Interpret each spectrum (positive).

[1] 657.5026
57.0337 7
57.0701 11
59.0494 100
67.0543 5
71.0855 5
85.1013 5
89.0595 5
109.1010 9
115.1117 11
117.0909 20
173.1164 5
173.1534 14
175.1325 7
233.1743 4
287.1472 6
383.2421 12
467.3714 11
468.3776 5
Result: Fragments with one fitting formula: 173.1534 C10H21O2+, 117.0909 C6H13O2+, 115.1117 C7H15O+, 109.1010 C8H13+, 89.0595 C4H9O2+, 71.0855 C5H11+, 67.0543 C5H7+, 59.0494 C3H7O+, 57.0701 C4H9+, 57.0337 C3H5O+. Ranked ion formulas (unconfirmed): C36H69N2O8+ (score 0.16, explains 92%). Retention time: 9.9 min.

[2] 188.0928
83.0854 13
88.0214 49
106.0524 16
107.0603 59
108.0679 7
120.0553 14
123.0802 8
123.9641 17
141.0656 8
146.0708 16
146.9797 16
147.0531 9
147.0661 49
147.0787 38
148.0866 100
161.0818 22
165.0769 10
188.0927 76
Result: Best ion formula, uncertain: C9H10N5+. Confidence 0.63. Retention time: 10.1 min.
Peak assignments: 106.0524: C6H6N2+• | 107.0603: C6H7N2+ (C3H3N3 lost) | 120.0553: C6H6N3+ (C3H4N2 lost) | 146.0708: C8H8N3+ (CH2N2 lost) | 147.0661: C7H7N4+ (C2H3N lost) | 147.0787: C8H9N3+• | 148.0866: C8H10N3+ (CN2 lost) | 161.0818: C8H9N4+ (HCN lost) | 188.0927: C9H10N5+ (precursor)

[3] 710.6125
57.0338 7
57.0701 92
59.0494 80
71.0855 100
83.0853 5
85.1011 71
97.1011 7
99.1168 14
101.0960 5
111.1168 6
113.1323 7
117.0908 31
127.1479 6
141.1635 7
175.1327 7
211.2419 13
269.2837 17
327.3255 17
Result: Best ion formula, uncertain: C39H84NO9+. Confidence 0.59. Retention time: 10.6 min.
Peak assignments: 57.0338: C3H5O+ | 57.0701: C4H9+ | 59.0494: C3H7O+ | 71.0855: C5H11+ | 83.0853: C6H11+ | 85.1011: C6H13+ | 97.1011: C7H13+ | 99.1168: C7H15+ | 101.0960: C6H13O+ | 111.1168: C8H15+ | 113.1323: C8H17+ | 117.0908: C6H13O2+ | 127.1479: C9H19+ | 141.1635: C10H21+ | 175.1327: C9H19O3+ | 211.2419: C15H31+ | 269.2837: C18H37O+ | 327.3255: C21H43O2+

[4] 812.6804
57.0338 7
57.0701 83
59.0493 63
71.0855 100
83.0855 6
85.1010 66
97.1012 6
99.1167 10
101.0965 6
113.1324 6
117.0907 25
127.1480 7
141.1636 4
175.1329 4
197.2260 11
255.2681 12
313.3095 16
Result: Fragments with one fitting formula: 127.1480 C9H19+, 117.0907 C6H13O2+, 113.1324 C8H17+, 101.0965 C6H13O+, 99.1167 C7H15+, 97.1012 C7H13+, 85.1010 C6H13+, 83.0855 C6H11+, 71.0855 C5H11+, 59.0493 C3H7O+, 57.0701 C4H9+, 57.0338 C3H5O+. Retention time: 10.8 min.

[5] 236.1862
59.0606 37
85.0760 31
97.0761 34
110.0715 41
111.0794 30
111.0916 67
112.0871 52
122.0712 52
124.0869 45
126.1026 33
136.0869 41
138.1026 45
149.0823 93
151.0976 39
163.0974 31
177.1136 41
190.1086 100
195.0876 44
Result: Mass differences fit C3H9N to 177.1136. Fragments with one fitting formula: 163.0974 C8H11N4+, 151.0976 C7H11N4+, 149.0823 C7H9N4+, 138.1026 C7H12N3+, 136.0869 C7H10N3+, 126.1026 C6H12N3+, 124.0869 C6H10N3+, 122.0712 C6H8N3+, 112.0871 C5H10N3+, 111.0916 C6H11N2+, 110.0715 C5H8N3+, 97.0761 C5H9N2+, 85.0760 C4H9N2+, 59.0606 C2H7N2+. Often a marker: 110.0715 (histidine immonium); isomers are possible. Retention time: 11.0 min.

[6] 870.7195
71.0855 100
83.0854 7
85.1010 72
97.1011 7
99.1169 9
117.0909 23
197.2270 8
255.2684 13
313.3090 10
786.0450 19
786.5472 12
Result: Fragments with one fitting formula: 117.0909 C6H13O2+, 99.1169 C7H15+, 97.1011 C7H13+, 85.1010 C6H13+, 83.0854 C6H11+, 71.0855 C5H11+. Retention time: 11.1 min.

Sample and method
Source given for the study: built environment
Instrument: Q Exactive
Setting: research building
Surface location: elevatorFloor
Method: C18 positive ESI Q Exactive Plus
Extract: 50% ethanol
Material: cloth surface swab
Study: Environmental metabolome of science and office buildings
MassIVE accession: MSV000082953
